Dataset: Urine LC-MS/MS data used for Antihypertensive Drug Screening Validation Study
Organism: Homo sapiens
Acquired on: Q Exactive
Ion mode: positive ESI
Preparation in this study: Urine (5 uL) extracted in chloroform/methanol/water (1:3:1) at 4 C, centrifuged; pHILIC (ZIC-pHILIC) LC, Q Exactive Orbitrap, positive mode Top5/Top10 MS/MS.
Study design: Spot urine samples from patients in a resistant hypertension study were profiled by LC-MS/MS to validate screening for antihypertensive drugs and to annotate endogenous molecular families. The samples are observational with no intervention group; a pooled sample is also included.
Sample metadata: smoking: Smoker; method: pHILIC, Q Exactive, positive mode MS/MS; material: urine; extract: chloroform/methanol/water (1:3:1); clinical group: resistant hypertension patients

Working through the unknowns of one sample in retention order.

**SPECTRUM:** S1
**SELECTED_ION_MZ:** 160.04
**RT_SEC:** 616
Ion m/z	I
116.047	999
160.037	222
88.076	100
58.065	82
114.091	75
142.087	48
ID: No formula scored well. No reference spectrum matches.

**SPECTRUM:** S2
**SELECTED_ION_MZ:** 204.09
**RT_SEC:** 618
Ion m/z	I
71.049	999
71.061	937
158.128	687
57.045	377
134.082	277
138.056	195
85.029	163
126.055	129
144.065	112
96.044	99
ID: Fragments with one fitting formula: 96.044 C5H6NO+, 71.061 C3H7N2+, 71.049 C4H7O+. No formula scored well. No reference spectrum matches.

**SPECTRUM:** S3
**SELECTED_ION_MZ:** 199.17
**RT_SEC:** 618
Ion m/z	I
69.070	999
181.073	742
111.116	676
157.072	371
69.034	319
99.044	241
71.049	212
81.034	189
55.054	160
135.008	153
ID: Fragments with one fitting formula: 111.116 C8H15+, 99.044 C5H7O2+, 71.049 C4H7O+, 69.070 C5H9+, 69.034 C4H5O+, 55.054 C4H7+. No formula scored well. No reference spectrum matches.

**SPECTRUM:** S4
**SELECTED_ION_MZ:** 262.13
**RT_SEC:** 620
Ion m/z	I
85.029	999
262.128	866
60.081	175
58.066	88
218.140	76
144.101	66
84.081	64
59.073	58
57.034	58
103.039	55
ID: Fragments with one fitting formula: 103.039 C4H7O3+, 85.029 C4H5O2+, 84.081 C5H10N+, 60.081 C3H10N+, 57.034 C3H5O+. No formula scored well. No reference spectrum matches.

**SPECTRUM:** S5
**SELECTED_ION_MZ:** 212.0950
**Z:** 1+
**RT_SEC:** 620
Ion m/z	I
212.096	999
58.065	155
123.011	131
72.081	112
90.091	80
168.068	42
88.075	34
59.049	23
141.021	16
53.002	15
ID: Fragments with one fitting formula: 90.091 C4H12NO+, 88.075 C4H10NO+, 72.081 C4H10N+, 59.049 C3H7O+, 58.065 C3H8N+. No formula scored well. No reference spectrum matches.

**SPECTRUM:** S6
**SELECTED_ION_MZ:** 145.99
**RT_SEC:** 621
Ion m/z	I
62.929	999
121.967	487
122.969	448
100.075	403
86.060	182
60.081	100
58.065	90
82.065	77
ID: Reads as inorganic or metal-containing ion. A better scan would help confirm this.

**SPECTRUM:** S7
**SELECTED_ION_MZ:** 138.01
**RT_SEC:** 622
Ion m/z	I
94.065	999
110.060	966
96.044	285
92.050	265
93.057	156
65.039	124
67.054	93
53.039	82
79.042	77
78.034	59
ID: Fragments with one fitting formula: 78.034 C5H4N+. No formula scored well. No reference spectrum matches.

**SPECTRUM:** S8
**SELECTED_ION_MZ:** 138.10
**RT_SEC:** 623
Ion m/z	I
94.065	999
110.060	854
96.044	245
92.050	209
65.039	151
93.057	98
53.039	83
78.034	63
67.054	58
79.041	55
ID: No formula scored well. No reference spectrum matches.

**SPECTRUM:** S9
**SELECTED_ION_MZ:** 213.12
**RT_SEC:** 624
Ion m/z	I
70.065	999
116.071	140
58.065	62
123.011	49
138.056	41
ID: Fragments with one fitting formula: 116.071 C5H10NO2+, 70.065 C4H8N+, 58.065 C3H8N+. No formula scored well. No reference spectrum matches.

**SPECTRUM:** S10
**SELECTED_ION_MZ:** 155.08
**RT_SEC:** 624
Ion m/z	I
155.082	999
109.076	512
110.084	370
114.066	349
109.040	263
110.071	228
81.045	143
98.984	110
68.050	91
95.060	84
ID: Fragments with one fitting formula: 114.066 C4H8N3O+, 110.071 C5H8N3+, 109.076 C6H9N2+, 109.040 C5H5N2O+, 95.060 C5H7N2+, 81.045 C4H5N2+, 68.050 C4H6N+. No formula scored well. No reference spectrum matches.

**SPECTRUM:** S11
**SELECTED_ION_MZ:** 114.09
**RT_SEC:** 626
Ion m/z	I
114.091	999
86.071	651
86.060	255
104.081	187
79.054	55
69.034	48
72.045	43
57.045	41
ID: Fragments with one fitting formula: 86.071 C3H8N3+, 86.060 C4H8NO+, 72.045 C3H6NO+, 69.034 C4H5O+, 57.045 C2H5N2+. No formula scored well. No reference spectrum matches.

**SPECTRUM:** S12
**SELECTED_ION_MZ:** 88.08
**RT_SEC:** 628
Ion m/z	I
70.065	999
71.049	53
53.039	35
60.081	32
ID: No formula scored well. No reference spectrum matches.

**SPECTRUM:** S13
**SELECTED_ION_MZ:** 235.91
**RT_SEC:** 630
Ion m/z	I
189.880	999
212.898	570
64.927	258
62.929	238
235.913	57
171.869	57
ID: Reads as inorganic or metal-containing ion.

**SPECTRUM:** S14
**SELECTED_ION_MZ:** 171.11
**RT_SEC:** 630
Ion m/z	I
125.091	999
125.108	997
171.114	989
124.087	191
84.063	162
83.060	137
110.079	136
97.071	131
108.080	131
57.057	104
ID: Fragments with one fitting formula: 124.087 C6H10N3+. No formula scored well. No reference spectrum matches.

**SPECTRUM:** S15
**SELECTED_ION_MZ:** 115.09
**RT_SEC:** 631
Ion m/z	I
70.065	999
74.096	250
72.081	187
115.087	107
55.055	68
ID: No formula scored well. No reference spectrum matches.

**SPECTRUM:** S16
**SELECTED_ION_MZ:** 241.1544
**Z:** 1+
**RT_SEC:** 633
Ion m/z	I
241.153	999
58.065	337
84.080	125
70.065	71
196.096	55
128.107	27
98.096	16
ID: Fragments with one fitting formula: 128.107 C7H14NO+, 84.080 C5H10N+, 70.065 C4H8N+, 58.065 C3H8N+. No formula scored well. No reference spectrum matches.

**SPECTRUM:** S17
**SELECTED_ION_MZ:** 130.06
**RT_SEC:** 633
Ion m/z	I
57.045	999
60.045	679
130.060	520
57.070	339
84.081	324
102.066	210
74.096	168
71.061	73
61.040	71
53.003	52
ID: Fragments with one fitting formula: 102.066 C3H8N3O+, 71.061 C3H7N2+, 60.045 C2H6NO+, 57.045 C2H5N2+. No formula scored well. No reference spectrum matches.

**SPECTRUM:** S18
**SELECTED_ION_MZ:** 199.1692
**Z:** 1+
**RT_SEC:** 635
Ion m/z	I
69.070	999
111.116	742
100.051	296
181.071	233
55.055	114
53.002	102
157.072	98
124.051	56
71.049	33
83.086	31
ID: Fragments with one fitting formula: 111.116 C8H15+, 69.070 C5H9+. No formula scored well. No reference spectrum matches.

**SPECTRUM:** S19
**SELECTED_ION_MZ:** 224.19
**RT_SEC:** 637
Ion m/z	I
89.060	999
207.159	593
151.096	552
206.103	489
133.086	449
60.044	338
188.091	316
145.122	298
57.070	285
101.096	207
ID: No formula scored well. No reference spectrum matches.

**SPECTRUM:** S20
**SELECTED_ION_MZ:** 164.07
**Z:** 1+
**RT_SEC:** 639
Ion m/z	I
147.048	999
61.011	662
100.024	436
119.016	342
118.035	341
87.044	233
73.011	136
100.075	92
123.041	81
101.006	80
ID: Fragments with one fitting formula: 100.075 C5H10NO+, 87.044 C4H7O2+. No formula scored well. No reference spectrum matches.

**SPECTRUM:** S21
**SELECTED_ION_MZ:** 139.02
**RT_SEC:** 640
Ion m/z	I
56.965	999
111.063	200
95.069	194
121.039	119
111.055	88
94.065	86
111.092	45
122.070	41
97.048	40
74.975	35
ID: No formula scored well. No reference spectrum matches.

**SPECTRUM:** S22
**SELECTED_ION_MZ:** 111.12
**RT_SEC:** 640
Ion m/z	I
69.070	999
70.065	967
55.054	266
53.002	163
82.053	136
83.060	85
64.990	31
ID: No formula scored well. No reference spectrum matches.

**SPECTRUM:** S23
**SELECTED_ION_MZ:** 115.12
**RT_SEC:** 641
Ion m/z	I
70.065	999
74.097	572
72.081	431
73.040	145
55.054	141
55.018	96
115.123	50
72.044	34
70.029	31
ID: No formula scored well. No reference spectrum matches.

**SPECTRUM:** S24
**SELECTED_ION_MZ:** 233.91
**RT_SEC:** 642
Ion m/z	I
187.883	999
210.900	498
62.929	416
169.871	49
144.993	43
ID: Reads as inorganic or metal-containing ion.

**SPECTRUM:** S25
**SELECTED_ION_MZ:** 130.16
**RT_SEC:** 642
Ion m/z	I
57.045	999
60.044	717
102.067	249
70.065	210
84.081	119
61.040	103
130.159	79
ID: No formula scored well. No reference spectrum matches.

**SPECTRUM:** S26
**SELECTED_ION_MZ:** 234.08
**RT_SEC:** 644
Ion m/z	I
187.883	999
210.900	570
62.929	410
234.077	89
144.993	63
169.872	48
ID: Reads as inorganic or metal-containing ion.

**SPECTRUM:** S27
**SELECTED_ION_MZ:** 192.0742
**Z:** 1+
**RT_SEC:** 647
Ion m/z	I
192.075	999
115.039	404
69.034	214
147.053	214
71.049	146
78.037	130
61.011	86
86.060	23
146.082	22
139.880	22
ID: Fragments with one fitting formula: 115.039 C5H7O3+, 86.060 C4H8NO+, 71.049 C4H7O+, 69.034 C4H5O+. No formula scored well. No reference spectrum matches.

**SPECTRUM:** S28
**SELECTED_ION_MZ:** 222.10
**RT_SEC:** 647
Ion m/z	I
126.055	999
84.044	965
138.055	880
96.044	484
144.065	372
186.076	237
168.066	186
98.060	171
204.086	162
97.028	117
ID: Fragments with one fitting formula: 168.066 C8H10NO3+, 98.060 C5H8NO+, 84.044 C4H6NO+. No formula scored well. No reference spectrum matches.

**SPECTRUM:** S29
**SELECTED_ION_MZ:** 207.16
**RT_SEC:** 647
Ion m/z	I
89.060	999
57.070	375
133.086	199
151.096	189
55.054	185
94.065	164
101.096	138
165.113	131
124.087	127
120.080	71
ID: Fragments with one fitting formula: 165.113 C8H13N4+, 133.086 C6H13O3+, 124.087 C6H10N3+, 101.096 C6H13O+, 94.065 C6H8N+, 89.060 C4H9O2+, 57.070 C4H9+. No formula scored well. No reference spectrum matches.

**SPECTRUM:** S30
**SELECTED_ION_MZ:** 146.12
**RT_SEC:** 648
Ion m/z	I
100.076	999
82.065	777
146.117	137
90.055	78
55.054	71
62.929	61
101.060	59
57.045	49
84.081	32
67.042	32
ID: No formula scored well. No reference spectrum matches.

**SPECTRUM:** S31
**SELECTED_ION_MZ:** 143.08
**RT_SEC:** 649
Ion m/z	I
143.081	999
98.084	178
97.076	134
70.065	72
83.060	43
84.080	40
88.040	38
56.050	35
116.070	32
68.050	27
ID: Fragments with one fitting formula: 97.076 C5H9N2+, 88.040 C3H6NO2+, 84.080 C5H10N+, 83.060 C4H7N2+, 70.065 C4H8N+, 68.050 C4H6N+, 56.050 C3H6N+. No formula scored well. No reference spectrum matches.

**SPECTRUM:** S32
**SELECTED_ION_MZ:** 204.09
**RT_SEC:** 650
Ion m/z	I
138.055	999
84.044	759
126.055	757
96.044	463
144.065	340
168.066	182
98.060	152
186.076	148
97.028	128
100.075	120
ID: Fragments with one fitting formula: 138.055 C7H8NO2+, 100.075 C5H10NO+, 98.060 C5H8NO+, 96.044 C5H6NO+, 84.044 C4H6NO+. No formula scored well. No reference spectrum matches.

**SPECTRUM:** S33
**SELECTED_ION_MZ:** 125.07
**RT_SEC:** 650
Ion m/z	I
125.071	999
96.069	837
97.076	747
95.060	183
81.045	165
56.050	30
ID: Fragments with one fitting formula: 97.076 C5H9N2+, 95.060 C5H7N2+, 81.045 C4H5N2+. No formula scored well. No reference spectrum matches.

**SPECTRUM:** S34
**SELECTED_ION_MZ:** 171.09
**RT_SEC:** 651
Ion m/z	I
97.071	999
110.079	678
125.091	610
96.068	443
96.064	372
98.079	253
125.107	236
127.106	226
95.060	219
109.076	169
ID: Fragments with one fitting formula: 109.076 C6H9N2+, 95.060 C5H7N2+. No formula scored well. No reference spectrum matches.
